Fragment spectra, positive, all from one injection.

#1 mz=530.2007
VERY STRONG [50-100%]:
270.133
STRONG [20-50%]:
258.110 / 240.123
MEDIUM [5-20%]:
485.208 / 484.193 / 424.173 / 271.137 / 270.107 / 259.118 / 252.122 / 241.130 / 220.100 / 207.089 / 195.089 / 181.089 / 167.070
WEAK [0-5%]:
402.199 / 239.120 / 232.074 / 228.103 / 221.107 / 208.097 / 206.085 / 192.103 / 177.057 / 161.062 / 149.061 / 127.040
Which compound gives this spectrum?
Ion formula probably C25H33NNaO10+. Another ion of the same compound would help confirm this. RT = 174 s.
Fragment ions: 167.070 C9H11O3+ | 208.097 C11H14NO3+ | 228.103 C14H14NO2+ | 232.074 C14H11NNaO+ | 240.123 C12H18NO4+ | 241.130 C9H21O7+ | 258.110 C13H17NNaO3+ | 259.118 C12H19O6+ | 424.173 C22H27NNaO6+

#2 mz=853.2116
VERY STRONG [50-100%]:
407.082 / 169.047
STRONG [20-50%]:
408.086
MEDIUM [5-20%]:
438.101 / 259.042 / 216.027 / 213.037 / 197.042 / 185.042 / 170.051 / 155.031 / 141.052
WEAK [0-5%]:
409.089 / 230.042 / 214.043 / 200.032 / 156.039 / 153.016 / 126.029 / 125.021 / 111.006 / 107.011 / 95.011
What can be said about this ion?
Likely formula C17H21NO11 ([2M+Na]+, ion C34H42N2NaO22+). Another ion of the same compound would help confirm this. RT = 171 s.
Fragment ions: 141.052 C5H10NaO3+ | 155.031 C5H8NaO4+ | 169.047 C6H10NaO4+ | 185.042 C6H10NaO5+ | 216.027 C9H7NNaO4+

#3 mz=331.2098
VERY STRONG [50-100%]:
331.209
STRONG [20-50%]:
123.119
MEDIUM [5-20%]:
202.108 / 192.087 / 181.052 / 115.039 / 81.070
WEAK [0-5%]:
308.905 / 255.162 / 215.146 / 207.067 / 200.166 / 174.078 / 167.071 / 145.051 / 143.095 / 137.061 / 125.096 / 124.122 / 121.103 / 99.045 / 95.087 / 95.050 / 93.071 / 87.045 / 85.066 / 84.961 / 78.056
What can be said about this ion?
Ion formula probably C15H32NaO6+. Another ion of the same compound would help confirm this. RT = 174 s

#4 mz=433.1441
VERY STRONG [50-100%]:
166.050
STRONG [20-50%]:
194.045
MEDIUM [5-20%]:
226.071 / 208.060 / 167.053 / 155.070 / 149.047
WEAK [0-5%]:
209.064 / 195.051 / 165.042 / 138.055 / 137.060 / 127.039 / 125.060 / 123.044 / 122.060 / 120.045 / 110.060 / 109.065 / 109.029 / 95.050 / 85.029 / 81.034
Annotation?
Ion formula probably C17H25N2O11+. RT = 166 s.
Fragment ions: 127.039 C6H7O3+ | 155.070 C8H11O3+ | 166.050 C8H8NO3+ | 194.045 C9H8NO4+ | 208.060 C10H10NO4+ | 226.071 C10H12NO5+

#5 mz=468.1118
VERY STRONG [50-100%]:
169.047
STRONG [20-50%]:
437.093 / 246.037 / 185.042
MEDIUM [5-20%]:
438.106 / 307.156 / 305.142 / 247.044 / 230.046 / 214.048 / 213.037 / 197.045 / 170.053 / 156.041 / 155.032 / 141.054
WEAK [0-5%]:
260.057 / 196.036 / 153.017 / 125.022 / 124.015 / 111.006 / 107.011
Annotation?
Likely formula C18H23NO12 ([M+Na]+, ion C18H23NNaO12+). Another ion of the same compound would help confirm this. RT = 162 s.
Fragment ions: 141.054 C7H9O3+ | 155.032 C5H8NaO4+ | 169.047 C6H10NaO4+ | 185.042 C6H10NaO5+ | 197.045 C9H9O5+ | 213.037 C7H10NaO6+ | 214.048 C10H9NNaO3+ | 230.046 C12H8NO4+ | 246.037 C10H9NNaO5+ | 247.044 C7H12NaO8+ | 437.093 C17H20NNaO11+•

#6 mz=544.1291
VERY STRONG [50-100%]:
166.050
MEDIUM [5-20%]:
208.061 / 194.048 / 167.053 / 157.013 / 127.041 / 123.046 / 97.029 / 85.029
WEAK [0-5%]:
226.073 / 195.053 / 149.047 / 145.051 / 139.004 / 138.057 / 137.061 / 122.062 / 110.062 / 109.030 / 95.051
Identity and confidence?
Fragments with one fitting formula: 97.029 C5H5O2+, 85.029 C4H5O2+. No confident formula. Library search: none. RT = 165 s

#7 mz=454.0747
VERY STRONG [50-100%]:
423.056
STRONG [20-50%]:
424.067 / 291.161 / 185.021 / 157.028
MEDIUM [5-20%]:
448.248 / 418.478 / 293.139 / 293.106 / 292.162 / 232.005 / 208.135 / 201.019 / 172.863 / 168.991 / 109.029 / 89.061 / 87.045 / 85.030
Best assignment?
Likely formula C17H21NO11 ([M+K]+, ion C17H21KNO11+). Another ion of the same compound would help confirm this. RT = 167 s.
Fragment ions: 89.061 C4H9O2+ | 109.029 C6H5O2+ | 185.021 C6H10KO4+ | 423.056 C16H18KNO10+• | 424.067 C16H19KNO10+

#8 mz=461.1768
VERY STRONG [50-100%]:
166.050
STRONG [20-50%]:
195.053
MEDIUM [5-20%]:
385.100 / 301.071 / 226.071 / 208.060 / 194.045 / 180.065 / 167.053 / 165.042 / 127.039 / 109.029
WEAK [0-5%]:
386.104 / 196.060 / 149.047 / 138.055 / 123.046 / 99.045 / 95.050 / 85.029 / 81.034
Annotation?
Likely formula C19H25NO11 ([M+NH4]+, ion C19H29N2O11+). RT = 169 s.
Fragment ions: 109.029 C6H5O2+ | 127.039 C6H7O3+ | 138.055 C7H8NO2+ | 166.050 C8H8NO3+ | 180.065 C9H10NO3+ | 194.045 C9H8NO4+ | 195.053 C9H9NO4+• | 208.060 C10H10NO4+ | 226.071 C10H12NO5+ | 301.071 C16H13O6+

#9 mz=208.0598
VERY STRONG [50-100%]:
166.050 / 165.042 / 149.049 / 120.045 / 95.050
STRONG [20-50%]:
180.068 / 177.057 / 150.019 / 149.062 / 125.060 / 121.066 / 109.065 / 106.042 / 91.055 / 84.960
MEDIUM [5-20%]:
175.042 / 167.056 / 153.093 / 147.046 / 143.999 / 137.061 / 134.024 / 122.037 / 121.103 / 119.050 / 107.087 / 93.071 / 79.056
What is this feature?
Ion formula probably C10H10NO4+. Another ion of the same compound would help confirm this. RT = 171 s.
Fragment ions: 91.055 C7H7+ | 95.050 C6H7O+ | 106.042 C7H6O+• | 109.065 C7H9O+ | 119.050 C8H7O+ | 120.045 C7H6NO+ | 122.037 C7H6O2+• | 125.060 C7H9O2+ | 134.024 C7H4NO2+ | 150.019 C7H4NO3+ | 165.042 C8H7NO3+• | 166.050 C8H8NO3+

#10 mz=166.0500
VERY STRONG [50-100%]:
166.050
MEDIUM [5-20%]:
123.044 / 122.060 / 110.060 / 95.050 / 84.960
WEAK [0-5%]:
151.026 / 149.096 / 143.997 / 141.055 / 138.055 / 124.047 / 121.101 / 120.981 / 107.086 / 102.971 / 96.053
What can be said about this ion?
Ion formula C8H8NO3+; adduct and structure open. A better scan would help confirm this. RT = 172 s.
Fragment ions: 95.050 C6H7O+ | 110.060 C6H8NO+ | 122.060 C7H8NO+ | 123.044 C7H7O2+ | 138.055 C7H8NO2+ | 151.026 C7H5NO3+• | 166.050 C8H8NO3+ precursor

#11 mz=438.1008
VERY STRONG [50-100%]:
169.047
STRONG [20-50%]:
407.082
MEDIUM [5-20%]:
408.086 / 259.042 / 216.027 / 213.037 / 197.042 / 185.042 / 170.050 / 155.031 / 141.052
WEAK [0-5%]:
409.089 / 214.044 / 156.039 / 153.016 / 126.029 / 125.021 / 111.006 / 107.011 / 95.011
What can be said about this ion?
Likely formula C17H21NO11 ([M+Na]+, ion C17H21NNaO11+). Another ion of the same compound would help confirm this. RT = 166 s.
Fragment ions: 95.011 C3H4NaO2+ | 125.021 C4H6NaO3+ | 141.052 C5H10NaO3+ | 155.031 C5H8NaO4+ | 169.047 C6H10NaO4+ | 185.042 C6H10NaO5+ | 197.042 C7H10NaO5+ | 213.037 C7H10NaO6+ | 216.027 C9H7NNaO4+ | 259.042 C8H12NaO8+ | 407.082 C16H18NNaO10+•

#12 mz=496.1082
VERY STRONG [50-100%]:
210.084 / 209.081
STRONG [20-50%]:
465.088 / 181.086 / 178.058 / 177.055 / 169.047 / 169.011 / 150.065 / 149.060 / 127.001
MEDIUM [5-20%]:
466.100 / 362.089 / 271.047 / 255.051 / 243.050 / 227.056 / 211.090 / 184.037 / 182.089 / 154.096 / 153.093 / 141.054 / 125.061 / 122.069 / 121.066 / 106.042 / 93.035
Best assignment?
Likely formula C19H23NO13 ([M+Na]+, ion C19H23NNaO13+). Another ion of the same compound would help confirm this. RT = 164 s.
Fragment ions: 125.061 C7H9O2+ | 127.001 C3H4NaO4+ | 141.054 C7H9O3+ | 149.060 C9H9O2+ | 169.011 C5H6NaO5+ | 169.047 C6H10NaO4+ | 177.055 C10H9O3+ | 181.086 C10H13O3+ | 184.037 C9H7NNaO2+ | 209.081 C11H13O4+ | 227.056 C10H11O6+ | 243.050 C10H11O7+ | 255.051 C11H11O7+ | 271.047 C11H11O8+ | 362.089 C17H16NO8+ | 465.088 C18H20NNaO12+•

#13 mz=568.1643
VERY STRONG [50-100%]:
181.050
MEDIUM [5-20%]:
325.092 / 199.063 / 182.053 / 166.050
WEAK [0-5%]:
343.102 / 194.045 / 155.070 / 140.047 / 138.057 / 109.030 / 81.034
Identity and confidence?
Ion formula probably C25H30NO14+. RT = 172 s.
Fragment ions: 155.070 C8H11O3+ | 166.050 C8H8NO3+ | 181.050 C9H9O4+ | 325.092 C15H17O8+

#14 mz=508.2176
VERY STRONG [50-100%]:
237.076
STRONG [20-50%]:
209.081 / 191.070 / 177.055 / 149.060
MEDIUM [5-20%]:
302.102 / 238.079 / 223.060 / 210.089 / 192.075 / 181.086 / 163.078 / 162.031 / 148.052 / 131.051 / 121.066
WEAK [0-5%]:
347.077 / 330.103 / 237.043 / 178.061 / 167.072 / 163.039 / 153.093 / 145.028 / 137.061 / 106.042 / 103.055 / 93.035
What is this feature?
Likely formula C25H30O10 ([M+NH4]+, ion C25H34NO10+). RT = 167 s.
Fragment ions: 103.055 C8H7+ | 148.052 C9H8O2+• | 149.060 C9H9O2+ | 177.055 C10H9O3+ | 181.086 C10H13O3+ | 191.070 C11H11O3+ | 209.081 C11H13O4+ | 223.060 C11H11O5+ | 237.076 C12H13O5+ | 302.102 C16H16NO5+ | 347.077 C17H15O8+

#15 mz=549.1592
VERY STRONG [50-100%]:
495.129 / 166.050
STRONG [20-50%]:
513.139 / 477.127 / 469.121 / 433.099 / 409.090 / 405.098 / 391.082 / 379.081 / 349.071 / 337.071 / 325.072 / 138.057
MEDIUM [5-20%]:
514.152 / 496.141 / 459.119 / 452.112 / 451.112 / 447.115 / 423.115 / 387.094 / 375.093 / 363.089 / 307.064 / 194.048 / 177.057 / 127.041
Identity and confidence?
Ion formula C26H29O13+; adduct and structure open. Much of the strong signal is not assigned to this ion. RT = 163 s

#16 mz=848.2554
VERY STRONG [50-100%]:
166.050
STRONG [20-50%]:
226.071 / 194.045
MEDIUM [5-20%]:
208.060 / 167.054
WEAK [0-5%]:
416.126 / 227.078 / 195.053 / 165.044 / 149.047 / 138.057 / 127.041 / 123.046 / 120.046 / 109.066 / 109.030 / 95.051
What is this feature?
Likely formula C17H21NO11 ([2M+NH4]+, ion C34H46N3O22+). Another ion of the same compound would help confirm this. RT = 168 s.
Fragment ions: 166.050 C8H8NO3+ | 194.045 C9H8NO4+ | 208.060 C10H10NO4+ | 226.071 C10H12NO5+

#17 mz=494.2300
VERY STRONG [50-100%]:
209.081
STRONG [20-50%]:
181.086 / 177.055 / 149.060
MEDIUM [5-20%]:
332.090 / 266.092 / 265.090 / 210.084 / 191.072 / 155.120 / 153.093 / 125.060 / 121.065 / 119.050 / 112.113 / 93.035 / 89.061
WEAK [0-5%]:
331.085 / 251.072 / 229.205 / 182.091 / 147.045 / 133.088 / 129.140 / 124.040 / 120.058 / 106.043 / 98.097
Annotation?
Fragments with one fitting formula: 125.060 C7H9O2+, 121.065 C8H9O+, 112.113 C7H14N+. No confident formula. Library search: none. RT = 174 s

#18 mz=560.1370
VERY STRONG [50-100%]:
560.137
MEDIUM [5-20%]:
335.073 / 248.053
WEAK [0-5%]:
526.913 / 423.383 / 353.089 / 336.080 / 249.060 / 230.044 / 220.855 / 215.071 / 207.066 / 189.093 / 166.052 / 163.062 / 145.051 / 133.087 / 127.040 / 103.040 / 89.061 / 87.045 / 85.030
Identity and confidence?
Likely formula C24H27NO13 ([M+Na]+, ion C24H27NNaO13+). RT = 173 s.
Fragment ions: 85.030 C4H5O2+ | 87.045 C4H7O2+ | 127.040 C7H6NNa+• | 133.087 C6H13O3+ | 145.051 C6H9O4+ | 163.062 C6H11O5+ | 207.066 C11H11O4+ | 215.071 C13H11O3+ | 230.044 C12H8NO4+ | 248.053 C10H11NNaO5+ | 335.073 C14H16NaO8+ | 353.089 C16H17O9+ | 560.137 C24H27NNaO13+ precursor

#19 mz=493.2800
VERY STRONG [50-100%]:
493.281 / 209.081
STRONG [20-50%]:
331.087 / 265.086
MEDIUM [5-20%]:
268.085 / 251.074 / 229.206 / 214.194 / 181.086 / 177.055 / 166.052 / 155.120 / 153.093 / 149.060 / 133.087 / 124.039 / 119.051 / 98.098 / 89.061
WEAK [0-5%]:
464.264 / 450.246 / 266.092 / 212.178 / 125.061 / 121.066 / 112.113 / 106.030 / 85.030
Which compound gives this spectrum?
Likely formula C28H36N4O4 ([M+H]+, ion C28H37N4O4+). A better scan would help confirm this. RT = 174 s.
Structure candidates for C28H36N4O4 [M+H]+, most likely first: O=C1C2c3cc(ccc3OC2c2ccc(O)cc2)C2CC(O)=NCCCN1CCCCNCCCN2: 0.28 | O=C1CC2NCCCNCCCCN(CCCN1)C(=O)C=Cc1ccc(O)c(c1)Oc1ccc2cc1: 0.10 | O=C1CC2NCCCNCCCCN(CCCN1)C(=O)C1c3c(cccc32)OC1c1ccc(O)cc1: 0.09 | O=C1CC2NCCCCNCCCN(CCCN1)C(=O)C1c3cc2ccc3OC1c1ccc(O)cc1: 0.05 | other: 0.48
Fragment ions: 85.030 C4H5O2+ | 112.113 C7H14N+ | 121.066 C8H9O+ | 124.039 C6H6NO2+ | 125.061 C7H9O2+ | 149.060 C9H9O2+ | 177.055 C10H9O3+ | 181.086 C10H13O3+ | 209.081 C11H13O4+ | 268.085 C15H12N2O3+• | 493.281 C28H37N4O4+ precursor

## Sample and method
Source: Zea mays
MS platform: Q-Exactive
Study design: Untargeted LC-MS/MS metabolomics of maize plants, with healthy and infected groups and a set of tissue-type samples. The design appears to compare healthy with infected plants.
Health: infected
Method: Q-Exactive LC-MS/MS
Data set: 3D-Maize I
Accession: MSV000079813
